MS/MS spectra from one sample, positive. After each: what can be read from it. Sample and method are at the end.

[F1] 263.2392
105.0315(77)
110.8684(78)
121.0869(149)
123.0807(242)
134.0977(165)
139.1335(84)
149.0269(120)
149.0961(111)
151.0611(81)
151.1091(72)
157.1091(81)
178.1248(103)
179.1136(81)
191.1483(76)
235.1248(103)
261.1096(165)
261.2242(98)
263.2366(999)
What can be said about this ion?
Unassigned. Retention 7.0 min.

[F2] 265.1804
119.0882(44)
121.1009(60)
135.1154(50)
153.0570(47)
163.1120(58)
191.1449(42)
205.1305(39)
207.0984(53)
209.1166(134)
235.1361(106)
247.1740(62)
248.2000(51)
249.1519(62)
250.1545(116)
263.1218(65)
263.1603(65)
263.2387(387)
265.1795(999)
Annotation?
Tentative composition C16H25O3+. Retention 6.2 min.

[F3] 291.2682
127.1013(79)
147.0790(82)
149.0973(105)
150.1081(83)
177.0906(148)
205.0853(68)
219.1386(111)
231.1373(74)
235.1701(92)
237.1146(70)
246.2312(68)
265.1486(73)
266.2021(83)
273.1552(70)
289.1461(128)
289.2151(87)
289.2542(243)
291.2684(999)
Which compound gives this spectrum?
Tentative composition C20H35O+. Retention 7.0 min.

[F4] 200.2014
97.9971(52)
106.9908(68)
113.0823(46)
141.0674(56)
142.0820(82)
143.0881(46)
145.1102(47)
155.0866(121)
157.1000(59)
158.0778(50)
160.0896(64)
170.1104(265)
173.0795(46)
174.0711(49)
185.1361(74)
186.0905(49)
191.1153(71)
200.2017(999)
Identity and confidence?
Tentative composition C12H26NO+. A better scan would help confirm this. Retention 7.2 min.

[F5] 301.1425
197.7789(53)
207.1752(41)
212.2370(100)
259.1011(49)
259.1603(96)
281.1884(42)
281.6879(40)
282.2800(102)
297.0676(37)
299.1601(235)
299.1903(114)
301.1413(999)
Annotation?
Tentative composition C16H22NaO4+. A better scan would help confirm this. Retention 7.6 min.

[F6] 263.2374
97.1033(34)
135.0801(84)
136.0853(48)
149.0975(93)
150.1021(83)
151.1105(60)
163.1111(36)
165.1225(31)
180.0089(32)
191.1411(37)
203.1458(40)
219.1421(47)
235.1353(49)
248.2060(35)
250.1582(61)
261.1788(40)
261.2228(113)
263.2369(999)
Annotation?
C18H31O+; most likely C18H30O as [M+H]+. No structure assigned. Retention 6.4 min.

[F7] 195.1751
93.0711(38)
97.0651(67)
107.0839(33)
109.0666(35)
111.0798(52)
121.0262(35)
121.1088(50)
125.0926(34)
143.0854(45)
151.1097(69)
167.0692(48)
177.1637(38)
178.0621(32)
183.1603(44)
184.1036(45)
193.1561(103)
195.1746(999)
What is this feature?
Tentative composition C13H23O+. Retention 7.6 min.

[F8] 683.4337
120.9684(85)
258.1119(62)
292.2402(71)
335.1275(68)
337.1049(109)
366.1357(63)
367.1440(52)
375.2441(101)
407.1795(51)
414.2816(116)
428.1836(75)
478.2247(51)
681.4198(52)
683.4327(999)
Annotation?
Tentative composition C35H64NaO11+. This ion alone may not settle the call. Retention 7.9 min.

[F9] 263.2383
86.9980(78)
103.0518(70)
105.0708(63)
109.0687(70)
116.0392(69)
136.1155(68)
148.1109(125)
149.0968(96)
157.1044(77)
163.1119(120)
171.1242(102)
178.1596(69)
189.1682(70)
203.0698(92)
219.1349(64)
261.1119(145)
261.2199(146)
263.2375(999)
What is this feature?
Tentative composition C18H31O+. A better scan would help confirm this. Retention 6.8 min.

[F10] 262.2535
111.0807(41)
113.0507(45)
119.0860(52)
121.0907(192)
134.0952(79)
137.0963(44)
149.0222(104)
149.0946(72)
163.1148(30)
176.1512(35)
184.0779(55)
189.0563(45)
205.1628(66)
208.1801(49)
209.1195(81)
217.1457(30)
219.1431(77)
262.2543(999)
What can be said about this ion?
Tentative composition C18H32N+. A better scan would help confirm this. Retention 6.9 min.

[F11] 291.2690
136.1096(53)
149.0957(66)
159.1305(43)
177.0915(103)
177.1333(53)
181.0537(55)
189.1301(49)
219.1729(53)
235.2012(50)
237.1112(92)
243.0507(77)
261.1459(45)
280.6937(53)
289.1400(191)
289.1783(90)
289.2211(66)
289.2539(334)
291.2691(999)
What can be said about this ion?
Tentative composition C20H35O+. A better scan would help confirm this. Retention 6.9 min.

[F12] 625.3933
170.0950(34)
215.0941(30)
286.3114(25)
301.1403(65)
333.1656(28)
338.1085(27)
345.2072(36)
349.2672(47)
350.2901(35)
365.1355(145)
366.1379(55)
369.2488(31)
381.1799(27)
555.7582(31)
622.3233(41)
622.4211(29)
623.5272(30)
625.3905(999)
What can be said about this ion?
Composition C32H58NaO10+; not identified further. This ion alone may not settle the call. Retention 7.7 min.

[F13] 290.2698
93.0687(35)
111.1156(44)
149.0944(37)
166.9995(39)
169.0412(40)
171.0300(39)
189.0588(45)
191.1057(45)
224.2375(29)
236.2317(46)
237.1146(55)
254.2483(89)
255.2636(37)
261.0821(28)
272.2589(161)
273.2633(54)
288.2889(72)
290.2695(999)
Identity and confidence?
Tentative composition C16H36NO3+. Retention 6.3 min.

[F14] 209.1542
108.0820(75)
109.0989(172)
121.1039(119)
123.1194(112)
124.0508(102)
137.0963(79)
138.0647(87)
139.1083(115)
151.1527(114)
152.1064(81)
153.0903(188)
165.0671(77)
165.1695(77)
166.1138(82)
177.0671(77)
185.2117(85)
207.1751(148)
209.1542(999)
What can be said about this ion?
Tentative composition C13H21O2+. Retention 7.1 min.

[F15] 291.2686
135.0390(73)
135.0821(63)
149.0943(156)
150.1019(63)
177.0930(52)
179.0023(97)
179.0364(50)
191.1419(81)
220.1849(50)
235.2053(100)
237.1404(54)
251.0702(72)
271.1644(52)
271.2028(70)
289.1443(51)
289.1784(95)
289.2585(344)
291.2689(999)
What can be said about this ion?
Tentative composition C20H35O+. A better scan would help confirm this. Retention 6.9 min.

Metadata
Sample origin: Tunicata
MS platform: Bruker Maxis qTOF
Preparation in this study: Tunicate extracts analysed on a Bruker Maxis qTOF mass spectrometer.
Sample metadata: material: tunicate extract; setting: South Africa marine collection; method: Bruker Maxis qTOF
Study: South African Tunicate Collection
Tags: Tunicates
Accession: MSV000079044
